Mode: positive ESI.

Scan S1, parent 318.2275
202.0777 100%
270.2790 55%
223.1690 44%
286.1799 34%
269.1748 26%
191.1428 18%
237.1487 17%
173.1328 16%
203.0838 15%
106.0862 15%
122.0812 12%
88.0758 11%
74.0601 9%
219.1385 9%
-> Ion formula probably C16H32NO5+. tR 9.1 min.

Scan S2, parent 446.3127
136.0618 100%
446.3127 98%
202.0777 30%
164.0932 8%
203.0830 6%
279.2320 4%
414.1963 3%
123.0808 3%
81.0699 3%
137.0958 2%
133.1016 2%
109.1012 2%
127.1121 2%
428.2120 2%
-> Small ions: 164.0932 C7H10N5+, 136.0618 C5H6N5+. Ranked ion formulas (unconfirmed): C24H40N5O3+ 0.28. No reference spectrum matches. tR 9.1 min.

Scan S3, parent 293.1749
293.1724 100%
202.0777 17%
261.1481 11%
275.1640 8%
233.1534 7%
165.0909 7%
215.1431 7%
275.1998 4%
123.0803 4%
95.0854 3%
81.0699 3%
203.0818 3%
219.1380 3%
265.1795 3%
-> Precursor loses H2O to 275.1640, CO to 265.1795, CH4O to 261.1481, C2H4O2 to 233.1534. Small ions: 165.0909 C10H13O2+, 123.0803 C8H11O+, 95.0854 C7H11+, 81.0699 C6H9+. No formula scored well. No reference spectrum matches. tR 9.0 min.

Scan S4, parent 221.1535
221.1537 100% [C14H21O2+ precursor]
202.0777 43%
203.1430 25% [C14H19O+ loss of H2O]
147.1168 24% [C11H15+ loss of C3H6O2]
175.1481 22% [C13H19+ loss of CH2O2]
161.1325 22% [C12H17+ loss of C2H4O2]
161.0961 20% [C11H13O+ loss of C3H8O]
93.0698 18% [C7H9+]
119.0855 17% [C9H11+]
137.0962 14% [C9H13O+ loss of C5H8O]
133.1012 13% [C10H13+ loss of C4H8O2]
123.0803 11% [C8H11O+ loss of C6H10O]
185.1326 10% [C14H17+ loss of 2 H2O]
175.1120 9% [C12H15O+ loss of C2H6O]
-> Ion formula C14H21O2+; adduct and structure open. tR 8.9 min.

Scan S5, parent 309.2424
202.0777 100%
277.2163 75% [C18H29O2+ loss of CH4O]
309.2414 43% [C19H33O3+ precursor]
99.0804 42% [C6H11O+]
71.0856 33% [C5H11+]
151.1116 21% [C10H15O+]
95.0855 21% [C7H11+]
135.1170 20% [C10H15+]
161.1328 20% [C12H17+]
123.0805 20% [C8H11O+]
93.0698 19% [C7H9+]
163.1118 19% [C11H15O+]
109.1012 19% [C8H13+]
121.1011 19% [C9H13+]
-> Ion formula C19H33O3+; adduct and structure open. Likely class: Fatty Acyls. tR 9.3 min.

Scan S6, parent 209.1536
209.1536 100% [C13H21O2+ precursor]
202.0777 10%
149.0961 6% [C10H13O+ loss of C3H8O]
135.1168 6% [C10H15+ loss of C3H6O2]
149.1325 5% [C11H17+ loss of C2H4O2]
107.0856 5% [C8H11+]
191.1431 4% [C13H19O+ loss of H2O]
95.0855 4% [C7H11+]
121.1011 4% [C9H13+ loss of C4H8O2]
135.0805 3% [C9H11O+ loss of C4H10O]
81.0699 3% [C6H9+]
93.0699 3% [C7H9+]
163.1480 3% [C12H19+ loss of CH2O2]
191.1068 2%
-> Ion formula C13H21O2+; adduct and structure open. tR 9.3 min.

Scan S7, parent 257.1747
243.1590 100% [C13H23O4+ loss of CH2]
202.0777 91%
179.1430 35% [C12H19O+ loss of C2H6O3]
161.1324 31% [C12H17+ loss of C2H8O4]
207.1380 28% [C13H19O2+ loss of CH6O2]
189.1274 14% [C13H17O+ loss of CH8O3]
203.0836 14%
225.1485 12% [C13H21O3+ loss of CH4O]
95.0855 11% [C7H11+]
197.1328 10%
81.0699 9% [C6H9+]
123.0805 8% [C8H11O+]
147.1171 8% [C11H15+]
171.1170 8% [C13H15+ loss of CH10O4]
-> C14H25O4+; most likely C14H24O4 as [M+H]+. No structure assigned. tR 8.9 min.

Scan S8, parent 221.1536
221.1536 100% [C14H21O2+ precursor]
202.0777 35%
203.1430 28% [C14H19O+ loss of H2O]
175.1481 27% [C13H19+ loss of CH2O2]
193.1587 19% [C13H21O+ loss of CO]
119.0855 17% [C9H11+]
161.1325 15% [C12H17+ loss of C2H4O2]
93.0698 13% [C7H9+]
147.1168 12% [C11H15+ loss of C3H6O2]
133.1013 11% [C10H13+ loss of C4H8O2]
161.0960 11% [C11H13O+ loss of C3H8O]
185.1325 10% [C14H17+ loss of 2 H2O]
123.0805 10% [C8H11O+ loss of C6H10O]
95.0855 9% [C7H11+]
-> Ion formula C14H21O2+; adduct and structure open. tR 9.4 min.

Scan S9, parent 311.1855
202.0777 100%
57.0699 20% [C4H9+]
279.1594 19% [C16H23O4+ loss of CH4O]
95.0856 19% [C7H11+]
109.1011 18% [C8H13+]
123.0804 18% [C8H11O+]
293.2105 17%
203.0846 16%
311.1835 15% [C17H27O5+ precursor]
251.1434 14%
81.0699 14% [C6H9+]
275.2006 13%
69.0700 13% [C5H9+]
107.0857 12% [C8H11+]
-> Ion formula probably C17H27O5+. A better scan would help confirm this. tR 9.3 min.
Possible structures for C17H26O5 [M+H]+ (probability): Botrydial, CC(=O)OC1CC(C)C(C=O)C2(O)C1C(C)(C)CC2(C)C=O: 0.17; Dimethylhymenoxon, C=C1C(=O)OC2CC(C)C3CC(OC)OC(OC)C3(C)CC12: 0.08; 3-O-Ethyllactarolide B, CCOC1(C)CC2=C(C(=O)OC2O)C(O)C2CC(C)(C)CC21: 0.06; CCOC1C2=C(C)C(=O)OC2(O)CC2(O)CCCC(C)C12C: 0.04; other: 0.65

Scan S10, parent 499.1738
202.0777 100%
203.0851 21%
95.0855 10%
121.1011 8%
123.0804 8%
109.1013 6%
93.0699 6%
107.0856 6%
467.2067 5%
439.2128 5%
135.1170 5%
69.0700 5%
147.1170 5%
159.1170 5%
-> Small ions: 123.0804 C8H11O+, 121.1011 C9H13+, 109.1013 C8H13+, 107.0856 C8H11+, 95.0855 C7H11+, 93.0699 C7H9+. Ranked ion formulas (unconfirmed): C23H32O10P+ 0.13; C30H27O7+ 0.08. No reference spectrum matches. tR 9.0 min.

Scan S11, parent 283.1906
202.0777 100%
283.1898 60% [C16H27O4+ precursor]
265.1804 42% [C16H25O3+ loss of H2O]
109.1011 34% [C8H13+]
95.0855 22% [C7H11+]
223.1114 17%
195.1743 15% [C13H23O+ loss of C3H4O3]
81.0699 15% [C6H9+]
203.0840 15%
223.1483 14%
123.1165 13% [C9H15+]
83.0854 13% [C6H11+]
69.0698 13% [C5H9+]
251.1999 13%
-> C16H27O4+; most likely C16H26O4 as [M+H]+. No structure assigned. tR 9.1 min.

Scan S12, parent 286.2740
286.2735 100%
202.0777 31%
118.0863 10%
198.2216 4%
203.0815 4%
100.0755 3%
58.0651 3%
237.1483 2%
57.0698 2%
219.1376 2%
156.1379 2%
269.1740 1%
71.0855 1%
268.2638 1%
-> Ion formula probably C17H36NO2+. tR 9.0 min.

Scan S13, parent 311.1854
202.0777 100%
261.1483 56% [C16H21O3+ loss of CH6O2]
143.0701 50% [C7H11O3+]
111.0803 48% [C7H11O+]
311.1834 45% [C17H27O5+ precursor]
95.0854 36% [C7H11+]
233.1536 34% [C15H21O2+ loss of C2H6O3]
123.0803 34% [C8H11O+]
201.1275 33% [C14H17O+]
229.1222 32% [C15H17O2+ loss of C2H10O3]
153.0908 32% [C9H13O2+]
69.0698 30% [C5H9+]
279.1592 28% [C16H23O4+ loss of CH4O]
121.1011 26% [C9H13+]
-> Ion formula probably C17H27O5+. tR 9.1 min.
Possible structures for C17H26O5 [M+H]+ (probability): Botrydial, CC(=O)OC1CC(C)C(C=O)C2(O)C1C(C)(C)CC2(C)C=O: 0.23; Dimethylhymenoxon, C=C1C(=O)OC2CC(C)C3CC(OC)OC(OC)C3(C)CC12: 0.10; 3-O-Ethyllactarolide B, CCOC1(C)CC2=C(C(=O)OC2O)C(O)C2CC(C)(C)CC21: 0.08; CCOC1C2=C(C)C(=O)OC2(O)CC2(O)CCCC(C)C12C: 0.05; other: 0.54

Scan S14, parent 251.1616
251.1619 100% [C13H24NaO3+ precursor]
202.0777 11%
219.1380 10%
191.1431 6% [C13H19O+ loss of H5NaO2]
95.0855 5% [C7H11+]
109.1011 4% [C8H13+]
121.1012 4% [C9H13+]
81.0699 4% [C6H9+]
233.1535 3%
139.0755 3% [C8H11O2+]
107.0855 3% [C8H11+]
123.0803 3% [C8H11O+]
123.1168 3% [C9H15+]
135.1170 3% [C10H15+]
-> Ion formula probably C13H24NaO3+. tR 9.3 min.

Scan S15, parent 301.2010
255.1590 100% [C14H23O4+ loss of C2H6O]
237.1484 33% [C14H21O3+ loss of C2H8O2]
181.1587 31% [C12H21O+]
111.0440 14% [C6H7O2+]
209.1536 12% [C13H21O2+ loss of C3H8O3]
202.0777 12%
269.1744 7% [C15H25O4+ loss of CH4O]
163.1481 5% [C12H19+]
219.1380 5% [C14H19O2+ loss of C2H10O3]
81.0699 4% [C6H9+]
95.0854 4% [C7H11+]
121.1012 4% [C9H13+]
191.1430 4%
173.1325 4%
-> C16H29O5+; most likely C16H28O5 as [M+H]+. No structure assigned. tR 9.4 min.

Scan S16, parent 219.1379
219.1378 100% [C14H19O2+ precursor]
202.0777 46%
159.1167 24% [C12H15+ loss of C2H4O2]
89.0597 24%
201.1276 18% [C14H17O+ loss of H2O]
173.1325 16% [C13H17+ loss of CH2O2]
145.1011 12% [C11H13+ loss of C3H6O2]
101.0960 12% [C6H13O+]
57.0698 9% [C4H9+]
191.1431 9% [C13H19O+ loss of CO]
177.1273 8% [C12H17O+ loss of C2H2O]
159.0803 8% [C11H11O+ loss of C3H8O]
107.0703 8%
203.0821 7%
-> C14H19O2+; most likely C14H20O3 as [M+H-H2O]+. No structure assigned. A better scan would help confirm this. tR 9.2 min.

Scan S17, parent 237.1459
237.1468 100% [C12H22NaO3+ precursor]
202.0777 24%
163.0391 14%
177.1274 11% [C12H17O+ loss of H5NaO2]
163.1118 11% [C11H15O+ loss of CH7NaO2]
159.1169 11% [C12H15+ loss of H7NaO3]
219.1747 11%
95.0854 10% [C7H11+]
121.1012 9% [C9H13+]
219.1380 9%
107.0856 9% [C8H11+]
205.1224 8%
109.1012 8% [C8H13+]
179.1068 8%
-> C12H22NaO3+; most likely C12H22O3 as [M+Na]+. No structure assigned. This ion alone may not settle the call. tR 9.1 min.

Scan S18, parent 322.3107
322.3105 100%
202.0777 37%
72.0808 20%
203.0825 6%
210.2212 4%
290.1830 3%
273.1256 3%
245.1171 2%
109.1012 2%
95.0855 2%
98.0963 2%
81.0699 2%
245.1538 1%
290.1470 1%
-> C21H40NO+; most likely C21H39NO as [M+H]+. No structure assigned. tR 9.2 min.

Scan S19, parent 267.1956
267.1953 100% [C16H27O3+ precursor]
202.0777 17%
207.1015 12%
235.1691 11% [C15H23O2+ loss of CH4O]
239.2005 11% [C15H27O2+ loss of CO]
95.0854 8% [C7H11+]
235.1329 7%
81.0699 7% [C6H9+]
123.0803 7% [C8H11O+]
121.1011 6% [C9H13+]
225.1847 6% [C14H25O2+ loss of C2H2O]
147.1168 6% [C11H15+]
109.1011 6% [C8H13+]
189.1639 5% [C14H21+ loss of C2H6O3]
-> C16H27O3+; most likely C16H26O3 as [M+H]+. No structure assigned. tR 9.3 min.

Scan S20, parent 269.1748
73.0396 100%
202.0777 61%
269.1737 29% [C15H25O4+ precursor]
95.0856 21% [C7H11+]
237.1848 20%
191.1434 20% [C13H19O+ loss of C2H6O3]
237.1483 20% [C14H21O3+ loss of CH4O]
83.0855 17% [C6H11+]
209.1531 17% [C13H21O2+ loss of C2H4O2]
209.1324 15%
251.1647 15% [C15H23O3+ loss of H2O]
97.1011 15% [C7H13+]
121.1012 15% [C9H13+]
219.1379 14% [C14H19O2+ loss of CH6O2]
-> C15H25O4+; most likely C15H24O4 as [M+H]+. No structure assigned. tR 9.0 min.

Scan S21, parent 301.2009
255.1590 100% [C14H23O4+ loss of C2H6O]
167.1431 32% [C11H19O+]
237.1485 31% [C14H21O3+ loss of C2H8O2]
202.0777 23%
219.1380 9% [C14H19O2+ loss of C2H10O3]
209.1535 8% [C13H21O2+ loss of C3H8O3]
269.1749 8% [C15H25O4+ loss of CH4O]
201.1273 6% [C14H17O+]
107.0855 6% [C8H11+]
173.1325 5% [C13H17+]
95.0855 5% [C7H11+]
283.1696 5%
191.1431 5% [C13H19O+]
113.0597 4% [C6H9O2+]
-> C16H29O5+; most likely C16H28O5 as [M+H]+. No structure assigned. tR 9.2 min.

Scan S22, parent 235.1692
235.1692 100% [C15H23O2+ precursor]
202.0777 81%
161.1324 36% [C12H17+ loss of C3H6O2]
207.1017 28%
175.1483 27% [C13H19+ loss of C2H4O2]
133.1012 22% [C10H13+]
175.1116 21% [C12H15O+ loss of C3H8O]
119.0855 20% [C9H11+]
189.1639 20% [C14H21+ loss of CH2O2]
217.1588 17% [C15H21O+ loss of H2O]
95.0856 16% [C7H11+]
217.1223 16%
147.1168 16% [C11H15+ loss of C4H8O2]
121.1011 14% [C9H13+]
-> C15H23O2+; most likely C15H22O2 as [M+H]+. No structure assigned. tR 9.3 min.

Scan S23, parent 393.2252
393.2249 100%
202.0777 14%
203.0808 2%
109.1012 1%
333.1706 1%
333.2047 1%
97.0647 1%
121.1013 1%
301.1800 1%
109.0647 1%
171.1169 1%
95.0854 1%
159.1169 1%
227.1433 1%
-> Small ions: 171.1169 C13H15+, 159.1169 C12H15+, 121.1013 C9H13+, 109.1012 C8H13+, 109.0647 C7H9O+, 97.0647 C6H9O+, 95.0854 C7H11+. No formula scored well. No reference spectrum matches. tR 9.3 min.

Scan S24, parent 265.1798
265.1797 100% [C16H25O3+ precursor]
202.0777 55%
191.1066 38% [C12H15O2+ loss of C4H10O]
233.1534 35% [C15H21O2+ loss of CH4O]
95.0855 26% [C7H11+]
109.1011 20% [C8H13+]
121.1012 16% [C9H13+]
247.1694 16% [C16H23O2+ loss of H2O]
81.0698 16% [C6H9+]
191.1429 16% [C13H19O+ loss of C3H6O2]
205.1225 15% [C13H17O2+ loss of C3H8O]
109.0647 15% [C7H9O+]
135.1167 14% [C10H15+]
123.0805 13% [C8H11O+]
-> Ion formula C16H25O3+; adduct and structure open. tR 9.3 min.

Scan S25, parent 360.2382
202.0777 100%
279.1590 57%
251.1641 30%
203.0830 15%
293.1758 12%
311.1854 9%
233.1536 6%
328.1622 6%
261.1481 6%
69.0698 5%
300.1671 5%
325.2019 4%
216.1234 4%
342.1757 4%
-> Ion formula C18H34NO6+; adduct and structure open. A better scan would help confirm this. tR 8.8 min.

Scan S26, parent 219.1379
219.1379 100% [C14H19O2+ precursor]
202.0777 38%
177.1275 25% [C12H17O+ loss of C2H2O]
173.1325 23% [C13H17+ loss of CH2O2]
201.1275 20% [C14H17O+ loss of H2O]
159.1168 16% [C12H15+ loss of C2H4O2]
145.1012 10% [C11H13+ loss of C3H6O2]
123.0805 9% [C8H11O+ loss of C6H8O]
191.1432 9% [C13H19O+ loss of CO]
131.0855 7% [C10H11+ loss of C4H8O2]
159.0804 7% [C11H11O+ loss of C3H8O]
203.0825 7%
149.0961 6% [C10H13O+ loss of C4H6O]
177.0908 5% [C11H13O2+ loss of C3H6]
-> Ion formula C14H19O2+; adduct and structure open. tR 9.1 min.

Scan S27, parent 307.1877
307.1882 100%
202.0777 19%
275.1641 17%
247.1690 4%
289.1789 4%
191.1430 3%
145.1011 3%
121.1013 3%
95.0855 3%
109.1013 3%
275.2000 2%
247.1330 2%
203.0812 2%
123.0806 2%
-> Ion formula probably C16H28NaO4+. This ion alone may not settle the call. tR 9.2 min.

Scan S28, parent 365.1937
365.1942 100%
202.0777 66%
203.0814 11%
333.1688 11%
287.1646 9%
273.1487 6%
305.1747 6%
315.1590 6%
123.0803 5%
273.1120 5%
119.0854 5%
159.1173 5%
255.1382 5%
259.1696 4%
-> Likely metal adduct ion. tR 8.9 min.

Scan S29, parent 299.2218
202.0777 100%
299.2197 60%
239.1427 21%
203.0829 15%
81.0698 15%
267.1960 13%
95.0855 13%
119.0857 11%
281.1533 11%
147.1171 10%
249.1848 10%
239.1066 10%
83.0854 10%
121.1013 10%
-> Precursor loses CH4O to 267.1960. Small ions: 121.1013 C9H13+, 95.0855 C7H11+, 83.0854 C6H11+, 81.0698 C6H9+. No formula scored well. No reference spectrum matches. tR 9.3 min.

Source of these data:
Listed for the study as a whole: Synechococcus, environmental samples
Instrument: Orbitrap Exploris 480
Sample metadata: method: Pos mode, MS2, Orbitrap Exploris 480, C18; material: DOM extract with medium algal extract (15 ug)
Title: DOM Interlab Ring Trial LCMS - Lab 26
Tags: LCMS, DOM, Algal, Interlab
